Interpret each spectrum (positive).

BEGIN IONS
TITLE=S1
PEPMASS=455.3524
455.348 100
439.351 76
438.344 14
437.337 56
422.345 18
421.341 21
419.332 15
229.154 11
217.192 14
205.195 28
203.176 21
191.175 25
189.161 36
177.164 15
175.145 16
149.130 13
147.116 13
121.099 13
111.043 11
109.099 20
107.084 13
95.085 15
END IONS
Ion formula C30H47O3+; adduct and structure open. It comes off at 926 s.

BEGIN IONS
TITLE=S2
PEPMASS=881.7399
442.373 20
441.370 100 C30H49O2+
394.338 6
299.269 6 C22H35+
251.198 8 C16H27O2+
237.185 10 C15H25O2+
231.208 11 C17H27+
223.164 6
217.194 18
211.167 6 C13H23O2+
205.189 5
203.177 9
191.178 29
189.161 7
181.122 7 C11H17O2+
167.106 9 C10H15O2+
143.104 4
109.100 11 C8H13+
95.083 5
END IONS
Tentative composition C60H97O4+. It comes off at 927 s.

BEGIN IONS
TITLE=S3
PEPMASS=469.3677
469.369 48 C31H49O3+ precursor
456.353 9
455.353 55 C30H47O3+ (CH2 lost)
438.347 20
437.343 97 C30H45O2+ (CH4O lost)
420.336 16
419.333 59 C30H43O+ (CH6O2 lost)
395.332 13 C28H43O+ (C3H6O2 lost)
273.187 15 C18H25O2+
233.190 17 C16H25O+
233.154 14 C15H21O2+
229.159 57 C16H21O+
217.196 21
215.145 12 C15H19O+
205.196 27
203.180 20
203.145 13
191.180 30
190.168 9
189.164 100
149.133 12
147.118 12 C11H15+
END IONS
Tentative composition C31H49O3+. It comes off at 928 s.

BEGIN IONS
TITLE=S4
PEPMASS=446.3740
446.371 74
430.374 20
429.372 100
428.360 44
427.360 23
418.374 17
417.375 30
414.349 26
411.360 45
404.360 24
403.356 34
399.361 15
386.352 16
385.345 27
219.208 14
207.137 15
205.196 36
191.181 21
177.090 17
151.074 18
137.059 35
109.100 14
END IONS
Mass differences fit H2O to 428.360, CH4O to 414.349, C2H2O to 404.360, C2H4O2 to 386.352. Ranked ion formulas (unconfirmed): C27H48N3O2+ (100% of fragment height). If right, neutral C27H47N3O2, [M+H]+. If C27H48N3O2+: peaks explained: 428.360 C27H46N3O+, 418.374 C26H48N3O+, 414.349 C26H44N3O+, 404.360 C25H46N3O+, 386.352 C25H44N3+, 207.137 C13H19O2+, 177.090 C11H13O2+, 151.074 C9H11O2+, 137.059 C8H9O2+, 109.100 C8H13+. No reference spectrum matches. It comes off at 929 s.

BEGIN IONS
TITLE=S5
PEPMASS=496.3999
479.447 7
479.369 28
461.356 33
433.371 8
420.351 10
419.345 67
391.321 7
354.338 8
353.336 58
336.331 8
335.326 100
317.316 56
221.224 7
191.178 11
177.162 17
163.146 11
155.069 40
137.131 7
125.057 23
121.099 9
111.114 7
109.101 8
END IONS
Tentative composition C29H54NO5+. Much of the strong signal is not assigned to this ion. It comes off at 933 s.

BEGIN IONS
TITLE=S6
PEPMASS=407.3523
407.348 100 C26H47O3+ precursor
390.342 3
389.337 20 C26H45O2+ (H2O lost)
371.329 2 C26H43O+ (2 H2O lost)
365.337 2 C24H45O2+ (C2H2O lost)
347.327 2 C24H43O+ (C2H4O2 lost)
217.192 2
142.056 2
141.053 43 C7H9O3+
139.074 2 C8H11O2+
125.058 5 C7H9O2+
END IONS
Ion formula C26H47O3+; adduct and structure open. This scan alone may not settle the call. It comes off at 934 s.
Possible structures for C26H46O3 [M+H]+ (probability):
11% CC(C)CCCC(C)CCCC(C)CCCC1(C)CCC2=C(CCC(O)C2=O)O1 (in silico)
7% 2-heptadecyl-4-hydroxy-2,3,4,6,7,8-hexahydrochromen-5-one, CCCCCCCCCCCCCCCCCC1CC(O)C2=C(CCCC2=O)O1
3% CC(=CCC1(O)C(O)=CC=CC1O)CCCC(C)CCCC(C)CCCC(C)C
3% 3-[(E)-docos-1-enyl]oxolane-2,5-dione, CCCCCCCCCCCCCCCCCCCCC=CC1CC(=O)OC1=O
76% other

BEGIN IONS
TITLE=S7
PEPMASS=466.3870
450.362 22
449.357 100 C28H49O4+ (NH3 lost)
432.350 9
431.346 50 C28H47O3+ (H2O + NH3 lost)
413.335 6
407.357 6
406.353 10
405.346 16
389.336 5
245.223 7
235.165 6
205.194 4
189.162 5
175.146 4 C13H19+
171.062 11
153.053 6 C8H9O3+
123.115 4 C9H15+
111.042 4
END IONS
Tentative composition C28H52NO4+. This ion alone may not settle the call. It comes off at 934 s.

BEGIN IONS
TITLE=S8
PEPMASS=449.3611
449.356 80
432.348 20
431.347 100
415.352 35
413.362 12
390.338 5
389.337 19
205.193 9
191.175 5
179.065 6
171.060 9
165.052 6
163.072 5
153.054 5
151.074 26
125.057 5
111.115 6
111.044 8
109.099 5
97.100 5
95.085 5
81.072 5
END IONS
Mass differences fit H2O to 431.347, C2H4O2 to 389.337. Fragments with one fitting formula: 111.115 C8H15+. Ranked ion formulas (unconfirmed): C26H50NaO4+ (86% of fragment height). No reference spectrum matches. It comes off at 934 s.

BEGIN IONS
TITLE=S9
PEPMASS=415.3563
415.352 63 C28H47O2+ precursor
205.119 7
191.104 18 C12H15O2+
177.088 11
163.074 5 C10H11O2+
152.075 7
151.073 100 C9H11O2+
149.095 8 C10H13O+
END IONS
Ion formula C28H47O2+; adduct and structure open. This scan alone may not settle the call. It comes off at 935 s.
Possible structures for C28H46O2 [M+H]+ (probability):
12% CC(C)=CCCC(C)CCCC(C)CCCC1(C)CCc2cc(O)c(C)c(C)c2O1
6% CC(C)=CCCC(C)CCCC(C)CCCC1(C)CCc2c(C)c(O)cc(C)c2O1
82% other

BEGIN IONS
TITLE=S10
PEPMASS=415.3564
415.354 85 C28H47O2+ precursor
397.342 4 C28H45O+ (H2O lost)
219.136 5 C14H19O2+
205.121 11 C13H17O2+
191.105 20 C12H15O2+
177.089 13 C11H13O2+
163.074 8 C10H11O2+
161.095 4 C11H13O+
152.077 6
151.074 100 C9H11O2+
149.095 11 C10H13O+
END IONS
Tentative composition C28H47O2+. Class: Prenol lipids. It comes off at 936 s.
Possible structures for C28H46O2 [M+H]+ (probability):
28% CC(C)=CCCC(C)CCCC(C)CCCC1(C)CCc2cc(O)c(C)c(C)c2O1
13% CC(C)=CCCC(C)CCCC(C)CCCC1(C)CCc2c(C)c(O)cc(C)c2O1
59% other

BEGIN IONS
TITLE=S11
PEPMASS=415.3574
415.358 100 C28H47O2+ precursor
397.346 3 C28H45O+ (H2O lost)
219.137 4 C14H19O2+
205.121 8 C13H17O2+
191.106 14 C12H15O2+
177.091 10 C11H13O2+
163.075 4 C10H11O2+
152.078 5
151.075 80 C9H11O2+
149.095 7 C10H13O+
END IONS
Tentative composition C28H47O2+. Class: Prenol lipids. It comes off at 937 s.
Possible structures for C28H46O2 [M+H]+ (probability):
28% CC(C)=CCCC(C)CCCC(C)CCCC1(C)CCc2cc(O)c(C)c(C)c2O1
13% CC(C)=CCCC(C)CCCC(C)CCCC1(C)CCc2c(C)c(O)cc(C)c2O1
59% other

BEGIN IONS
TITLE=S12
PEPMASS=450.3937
416.360 20
415.358 100 C28H47O2+ (H2O + NH3 lost)
191.106 7 C12H15O2+
151.075 37 C9H11O2+
END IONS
C28H52NO3+; most likely C28H48O3 as [M+NH4]+. No structure assigned. Class: Prenol lipids. It comes off at 938 s.

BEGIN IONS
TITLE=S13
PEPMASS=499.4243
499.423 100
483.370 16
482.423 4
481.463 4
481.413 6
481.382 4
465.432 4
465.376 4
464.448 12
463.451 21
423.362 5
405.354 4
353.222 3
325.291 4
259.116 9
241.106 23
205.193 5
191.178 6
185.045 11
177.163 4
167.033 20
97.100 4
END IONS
Ion formula C32H55N2O2+; adduct and structure open. This ion alone may not settle the call. Much of the strong signal is not assigned to this ion. It comes off at 940 s.

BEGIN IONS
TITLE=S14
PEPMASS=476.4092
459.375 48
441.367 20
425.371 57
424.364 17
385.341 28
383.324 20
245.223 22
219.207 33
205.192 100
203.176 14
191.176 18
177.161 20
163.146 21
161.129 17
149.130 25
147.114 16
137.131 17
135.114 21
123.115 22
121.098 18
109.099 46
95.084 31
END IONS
Ion formula C30H54NO3+; adduct and structure open. This ion alone may not settle the call. Much of the strong signal is not assigned to this ion. It comes off at 945 s.

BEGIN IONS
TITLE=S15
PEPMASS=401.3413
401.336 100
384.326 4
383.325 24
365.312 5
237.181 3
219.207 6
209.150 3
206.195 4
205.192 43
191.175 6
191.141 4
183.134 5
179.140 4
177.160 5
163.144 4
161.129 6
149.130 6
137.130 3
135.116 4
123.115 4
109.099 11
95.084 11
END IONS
Ion formula C27H45O2+; adduct and structure open. It comes off at 946 s.

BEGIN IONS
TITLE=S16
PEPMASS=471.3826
471.381 28 C31H51O3+ precursor
440.356 22
439.353 100 C30H47O2+ (CH4O lost)
422.343 6
421.342 26 C30H45O+ (CH6O2 lost)
413.336 15 C28H45O2+ (C3H6O lost)
249.180 7
235.166 6 C15H23O2+
231.171 14 C16H23O+
217.192 21
217.155 6
215.178 6 C16H23+
205.193 6
203.176 17
191.177 38
189.161 34
161.131 9
149.130 13
147.114 15
121.099 7
109.099 6
95.085 9 C7H11+
END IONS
C31H51O3+; most likely C31H50O3 as [M+H]+. No structure assigned. It comes off at 948 s.

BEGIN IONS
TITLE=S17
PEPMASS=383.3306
383.328 100 C27H43O+ precursor
366.324 3
365.315 13
273.215 5
217.196 4
205.192 9
203.177 6
201.164 4 C15H21+
191.177 12
179.142 6 C12H19O+
175.145 6
165.124 5
163.146 5 C12H19+
161.131 5
149.129 7
147.118 4 C11H15+
137.135 6
135.119 6
121.101 3
109.101 9 C8H13+
107.083 3
95.086 6 C7H11+
END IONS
Ion formula C27H43O+; adduct and structure open. It comes off at 949 s.

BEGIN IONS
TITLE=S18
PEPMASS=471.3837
471.379 36 C31H51O3+ precursor
440.357 24
439.354 100 C30H47O2+ (CH4O lost)
422.344 6
421.343 29 C30H45O+ (CH6O2 lost)
413.337 14 C28H45O2+ (C3H6O lost)
249.183 7 C16H25O2+
235.168 5 C15H23O2+
231.172 13 C16H23O+
223.166 6
217.193 23
205.193 6
205.156 5 C14H21O+
203.178 16
191.178 36
189.162 28
163.147 5 C12H19+
161.131 6
149.131 10
147.115 10 C11H15+
135.115 5
109.099 5 C8H13+
END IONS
C31H51O3+; most likely C31H50O3 as [M+H]+. No structure assigned. It comes off at 950 s.

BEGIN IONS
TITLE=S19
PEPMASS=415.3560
415.353 74 C28H47O2+ precursor
219.136 5 C14H19O2+
205.120 12 C13H17O2+
191.104 21 C12H15O2+
177.089 12 C11H13O2+
163.073 6
152.078 7
151.074 100 C9H11O2+
149.095 10 C10H13O+
END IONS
Tentative composition C28H47O2+. Class: Prenol lipids. It comes off at 951 s.
Possible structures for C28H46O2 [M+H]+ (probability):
28% CC(C)=CCCC(C)CCCC(C)CCCC1(C)CCc2cc(O)c(C)c(C)c2O1
13% CC(C)=CCCC(C)CCCC(C)CCCC1(C)CCc2c(C)c(O)cc(C)c2O1
59% other

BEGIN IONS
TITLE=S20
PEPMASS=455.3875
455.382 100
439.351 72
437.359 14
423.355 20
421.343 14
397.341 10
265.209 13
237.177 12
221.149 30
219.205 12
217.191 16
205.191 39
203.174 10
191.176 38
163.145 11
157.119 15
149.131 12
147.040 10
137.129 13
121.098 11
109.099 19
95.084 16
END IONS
C31H51O2+; most likely C31H50O2 as [M+H]+. No structure assigned. Much of the strong signal is not assigned to this ion. It comes off at 954 s.

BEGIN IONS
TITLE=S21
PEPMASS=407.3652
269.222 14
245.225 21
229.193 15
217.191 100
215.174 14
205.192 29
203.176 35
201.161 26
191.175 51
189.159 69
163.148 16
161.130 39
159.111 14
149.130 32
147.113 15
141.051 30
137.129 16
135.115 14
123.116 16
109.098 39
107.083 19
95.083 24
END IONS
Ranked ion formulas (unconfirmed): C25H47N2O2+ (75% of fragment height). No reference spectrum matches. It comes off at 956 s.

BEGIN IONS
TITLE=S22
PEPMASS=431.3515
431.346 100 C26H48NaO3+ precursor
413.336 19 C26H46NaO2+ (H2O lost)
307.294 38 C19H40NaO+
289.283 30
219.212 8 C16H27+
217.120 9
205.191 12
179.067 20 C8H12NaO3+
177.162 8
167.069 11
163.144 11
163.073 9
151.072 31 C7H12NaO2+
151.037 11 C6H8NaO3+
149.128 8
125.059 22
123.115 11
111.116 10 C8H15+
109.097 11
97.099 15
95.083 15
83.085 13 C6H11+
END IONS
C26H48NaO3+; most likely C26H48O3 as [M+Na]+. No structure assigned. This ion alone may not settle the call. It comes off at 956 s.

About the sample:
Organism: Euphorbia platyclada
MS platform: Maxis II q-TOF
Preparation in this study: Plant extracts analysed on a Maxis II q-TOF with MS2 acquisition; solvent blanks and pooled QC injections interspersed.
Project: Various plant parts
